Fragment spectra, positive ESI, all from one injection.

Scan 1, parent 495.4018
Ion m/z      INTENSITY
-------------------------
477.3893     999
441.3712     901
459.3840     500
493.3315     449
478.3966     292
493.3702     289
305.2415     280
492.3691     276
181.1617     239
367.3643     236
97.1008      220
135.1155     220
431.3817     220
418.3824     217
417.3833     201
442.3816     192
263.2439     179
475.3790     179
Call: Precursor loses H2O to 477.3893, 3 H2O to 441.3712, CH2O2 + H2O to 431.3817. Tentative composition C30H55O5+. This scan alone may not settle the call. RT 5.5 min.
Chance of each structure for C30H54O5 [M+H]+: CC(C)(O)CCCC(C)(O)C1CCC2(C)C1C(O)CC1C3(C)CCC(O)C(C)(C)C3C(O)CC12C (23%); CC(C)(O)C(O)CCC(C)(O)C1CCC2(C)C1C(O)CC1C3(C)CCC(O)C(C)(C)C3CCC12C (4%); none of these (73%)

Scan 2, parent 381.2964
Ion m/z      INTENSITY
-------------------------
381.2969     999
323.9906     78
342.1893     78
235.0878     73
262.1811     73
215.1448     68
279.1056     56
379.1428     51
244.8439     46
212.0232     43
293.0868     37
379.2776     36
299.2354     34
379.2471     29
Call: Composition C21H42NaO4+; not identified further. This ion alone may not settle the call. RT 5.5 min.

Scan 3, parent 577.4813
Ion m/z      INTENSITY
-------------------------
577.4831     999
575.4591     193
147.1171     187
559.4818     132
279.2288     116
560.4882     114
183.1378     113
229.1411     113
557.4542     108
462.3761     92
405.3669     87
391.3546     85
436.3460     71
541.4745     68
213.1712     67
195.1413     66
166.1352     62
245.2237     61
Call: Tentative composition C36H65O5+. This scan alone may not settle the call. RT 5.6 min.

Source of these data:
Species: Homo sapiens
Acquired on: maXis
Study: DrugMetabolism
Repository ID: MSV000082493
